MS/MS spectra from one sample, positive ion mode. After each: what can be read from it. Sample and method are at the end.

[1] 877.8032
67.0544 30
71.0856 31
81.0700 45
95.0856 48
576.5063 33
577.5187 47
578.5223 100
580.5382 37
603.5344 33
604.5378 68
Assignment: The ion is C55H106NO6+. Likely class: Glycerolipids. What was isolated is the M+1 isotope of that ion.

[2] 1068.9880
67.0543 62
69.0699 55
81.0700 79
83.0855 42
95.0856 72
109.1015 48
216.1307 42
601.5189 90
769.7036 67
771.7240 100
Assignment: Main product ions: 771.7240 C51H95O4+, 601.5189 C39H69O4+, 95.0856 C7H11+, 81.0700 C6H9+. Best ion formula, uncertain: C69H130NO6+.

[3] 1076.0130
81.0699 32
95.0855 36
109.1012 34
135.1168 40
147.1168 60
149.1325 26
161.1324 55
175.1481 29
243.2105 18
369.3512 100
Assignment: Low-mass fragments fit 161.1324 C12H17+, 147.1168 C11H15+, 135.1168 C10H15+, 109.1012 C8H13+, 95.0855 C7H11+.

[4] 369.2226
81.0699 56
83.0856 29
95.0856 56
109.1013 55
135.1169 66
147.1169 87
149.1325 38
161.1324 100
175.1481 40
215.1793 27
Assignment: Tentative formulas, best first: C15H33N2O8+ (score 0.10, explains 88%). Low-mass fragments fit 161.1324 C12H17+, 147.1169 C11H15+, 135.1169 C10H15+, 95.0856 C7H11+, 81.0699 C6H9+.

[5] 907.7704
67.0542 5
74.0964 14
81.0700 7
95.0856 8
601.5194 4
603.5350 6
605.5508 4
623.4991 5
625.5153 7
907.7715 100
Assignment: Fragment formulas: 625.5153 C39H70NaO4+, 605.5508 C39H73O4+, 603.5350 C39H71O4+, 95.0856 C7H11+, 81.0700 C6H9+, 67.0542 C5H7+. The ion is C57H104NaO6+. Likely class: Glycerolipids.

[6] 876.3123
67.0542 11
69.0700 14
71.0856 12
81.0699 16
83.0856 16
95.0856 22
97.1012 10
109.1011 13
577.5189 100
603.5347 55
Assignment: Low-mass fragments fit 109.1011 C8H13+, 95.0856 C7H11+, 83.0856 C6H11+, 81.0699 C6H9+, 69.0700 C5H9+.

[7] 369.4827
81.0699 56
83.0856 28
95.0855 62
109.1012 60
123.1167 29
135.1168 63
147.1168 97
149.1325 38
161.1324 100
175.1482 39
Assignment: Low-mass fragments fit 161.1324 C12H17+, 147.1168 C11H15+, 135.1168 C10H15+, 109.1012 C8H13+, 95.0855 C7H11+.

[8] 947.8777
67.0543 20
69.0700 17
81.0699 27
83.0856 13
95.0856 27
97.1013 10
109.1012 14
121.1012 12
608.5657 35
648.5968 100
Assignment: Low-mass fragments fit 109.1012 C8H13+, 95.0856 C7H11+, 81.0699 C6H9+, 69.0700 C5H9+, 67.0543 C5H7+.

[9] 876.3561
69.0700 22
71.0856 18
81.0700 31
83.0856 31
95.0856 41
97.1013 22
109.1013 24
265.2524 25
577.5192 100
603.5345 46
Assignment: Low-mass fragments fit 109.1013 C8H13+, 97.1013 C7H13+, 95.0856 C7H11+, 83.0856 C6H11+, 81.0700 C6H9+.

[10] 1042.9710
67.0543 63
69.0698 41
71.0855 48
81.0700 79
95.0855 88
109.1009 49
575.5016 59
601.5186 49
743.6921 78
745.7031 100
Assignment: The ion is C67H128NO6+. Likely class: Glycerolipids.

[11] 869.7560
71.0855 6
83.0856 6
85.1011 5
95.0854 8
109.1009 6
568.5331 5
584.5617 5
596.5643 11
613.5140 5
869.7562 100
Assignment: Main product ions: 95.0854 C7H11+, 83.0856 C6H11+. Best ion formula, uncertain: C54H102NaO6+.

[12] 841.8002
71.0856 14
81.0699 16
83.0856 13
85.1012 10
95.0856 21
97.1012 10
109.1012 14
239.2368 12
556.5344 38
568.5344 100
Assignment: Low-mass fragments fit 109.1012 C8H13+, 95.0856 C7H11+, 83.0856 C6H11+, 81.0699 C6H9+, 71.0856 C5H11+.

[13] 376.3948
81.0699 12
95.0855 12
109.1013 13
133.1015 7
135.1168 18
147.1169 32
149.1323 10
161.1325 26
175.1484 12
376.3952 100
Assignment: Low-mass fragments fit 161.1325 C12H17+, 147.1169 C11H15+, 135.1168 C10H15+, 109.1013 C8H13+, 81.0699 C6H9+.

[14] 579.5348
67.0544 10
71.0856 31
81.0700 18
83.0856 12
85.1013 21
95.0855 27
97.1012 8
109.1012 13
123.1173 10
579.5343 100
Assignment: Fragments: 95.0855 C7H11+, 85.1013 C6H13+, 81.0700 C6H9+, 71.0856 C5H11+. Ion C37H71O4+, likely [M+H-H2O]+ of C37H72O5; structure open. Likely class: Glycerolipids.

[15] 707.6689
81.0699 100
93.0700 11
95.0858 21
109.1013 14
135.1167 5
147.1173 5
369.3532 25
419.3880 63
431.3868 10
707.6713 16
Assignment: A weak lead: CE 22:1, C49H86O2, [M+H]+. Another ion of the same compound would help confirm this.

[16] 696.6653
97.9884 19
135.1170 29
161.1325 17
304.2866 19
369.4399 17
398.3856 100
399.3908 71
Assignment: Low-mass fragments fit 161.1325 C12H17+, 135.1170 C10H15+.

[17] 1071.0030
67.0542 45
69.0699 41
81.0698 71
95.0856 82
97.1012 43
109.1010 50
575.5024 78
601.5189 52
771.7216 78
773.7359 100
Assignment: Fragments: 771.7216 C51H95O4+, 601.5189 C39H69O4+, 109.1010 C8H13+, 95.0856 C7H11+, 81.0698 C6H9+, 67.0542 C5H7+. Best ion formula, uncertain: C69H132NO6+.

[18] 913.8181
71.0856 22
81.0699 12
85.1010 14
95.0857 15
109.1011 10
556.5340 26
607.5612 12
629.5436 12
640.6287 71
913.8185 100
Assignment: The ion is C57H110NaO6+. Another ion of the same compound would help confirm this.

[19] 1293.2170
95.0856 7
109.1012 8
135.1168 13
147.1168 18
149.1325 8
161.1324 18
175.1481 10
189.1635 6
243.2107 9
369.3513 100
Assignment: Low-mass fragments fit 161.1324 C12H17+, 149.1325 C11H17+, 147.1168 C11H15+, 135.1168 C10H15+, 109.1012 C8H13+.

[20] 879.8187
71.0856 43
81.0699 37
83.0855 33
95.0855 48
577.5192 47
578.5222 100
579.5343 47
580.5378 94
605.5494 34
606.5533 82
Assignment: The ion is C55H108NO6+. Likely class: Glycerolipids. What was isolated is the M+1 isotope of that ion.

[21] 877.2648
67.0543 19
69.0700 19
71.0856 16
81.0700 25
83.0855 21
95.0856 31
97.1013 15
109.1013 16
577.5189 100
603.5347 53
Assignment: Low-mass fragments fit 95.0856 C7H11+, 83.0855 C6H11+, 81.0700 C6H9+, 69.0700 C5H9+, 67.0543 C5H7+.

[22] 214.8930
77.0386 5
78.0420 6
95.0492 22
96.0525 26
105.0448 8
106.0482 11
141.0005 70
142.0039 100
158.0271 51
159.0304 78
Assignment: No confident match or formula.

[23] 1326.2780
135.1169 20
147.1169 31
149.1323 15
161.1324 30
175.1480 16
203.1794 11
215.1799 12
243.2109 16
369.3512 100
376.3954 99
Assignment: Low-mass fragments fit 161.1324 C12H17+, 149.1323 C11H17+, 147.1169 C11H15+, 135.1169 C10H15+.

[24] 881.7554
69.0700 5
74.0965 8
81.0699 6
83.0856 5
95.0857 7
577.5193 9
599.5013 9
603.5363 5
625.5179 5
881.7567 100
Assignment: Assigned ions: 599.5013 C37H68NaO4+, 577.5193 C37H69O4+, 95.0857 C7H11+. Ion C55H102NaO6+, likely [M+Na]+ of C55H102O6; structure open. Likely class: Glycerolipids.

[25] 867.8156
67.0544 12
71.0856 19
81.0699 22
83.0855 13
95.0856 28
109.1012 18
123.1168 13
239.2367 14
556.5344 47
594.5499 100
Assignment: Low-mass fragments fit 109.1012 C8H13+, 95.0856 C7H11+, 83.0855 C6H11+, 81.0699 C6H9+, 71.0856 C5H11+.

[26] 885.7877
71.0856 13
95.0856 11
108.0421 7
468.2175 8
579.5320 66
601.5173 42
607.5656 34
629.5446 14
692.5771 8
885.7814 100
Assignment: Low-mass fragments fit 95.0856 C7H11+, 71.0856 C5H11+.

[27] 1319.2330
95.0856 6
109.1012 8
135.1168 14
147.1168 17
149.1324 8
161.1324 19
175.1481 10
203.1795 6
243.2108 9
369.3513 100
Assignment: Probably CE 18:1, C45H78O2, as [2M+NH4]+. Another ion of the same compound would help confirm this.

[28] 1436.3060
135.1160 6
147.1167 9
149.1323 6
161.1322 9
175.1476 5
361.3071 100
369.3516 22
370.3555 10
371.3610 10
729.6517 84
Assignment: Low-mass fragments fit 161.1322 C12H17+, 149.1323 C11H17+, 147.1167 C11H15+.

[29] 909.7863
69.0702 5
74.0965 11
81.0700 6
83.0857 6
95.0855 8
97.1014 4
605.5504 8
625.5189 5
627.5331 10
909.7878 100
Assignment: Fragments: 627.5331 C39H72NaO4+, 95.0855 C7H11+. The ion is C57H106NaO6+. Likely class: Glycerolipids.

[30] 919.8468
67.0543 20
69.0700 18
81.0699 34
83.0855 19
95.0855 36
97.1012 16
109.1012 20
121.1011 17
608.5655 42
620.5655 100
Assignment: Low-mass fragments fit 109.1012 C8H13+, 95.0855 C7H11+, 83.0855 C6H11+, 81.0699 C6H9+, 67.0543 C5H7+.

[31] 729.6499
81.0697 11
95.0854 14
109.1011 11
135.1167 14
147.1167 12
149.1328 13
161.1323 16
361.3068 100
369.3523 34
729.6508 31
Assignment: Fragment formulas: 369.3523 C27H45+, 161.1323 C12H17+, 135.1167 C10H15+, 95.0854 C7H11+. Best ion formula, uncertain: C49H86NaO2+. Likely class: Steroids and steroid derivatives.

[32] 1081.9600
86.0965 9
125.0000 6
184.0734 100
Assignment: Fragment formulas: 184.0734 C5H15NO4P+, 86.0965 C5H12N+. Best ion formula, uncertain: C65H130N2O7P+.

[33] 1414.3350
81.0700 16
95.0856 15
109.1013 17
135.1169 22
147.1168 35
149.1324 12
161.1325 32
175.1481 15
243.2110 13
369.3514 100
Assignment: A weak lead: CE 22:1, C49H86O2, [2M+H]+. Another ion of the same compound would help confirm this.

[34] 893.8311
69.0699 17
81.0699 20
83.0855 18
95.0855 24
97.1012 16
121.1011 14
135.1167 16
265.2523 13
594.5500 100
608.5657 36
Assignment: Low-mass fragments fit 135.1167 C10H15+, 95.0855 C7H11+, 83.0855 C6H11+, 81.0699 C6H9+, 69.0699 C5H9+.
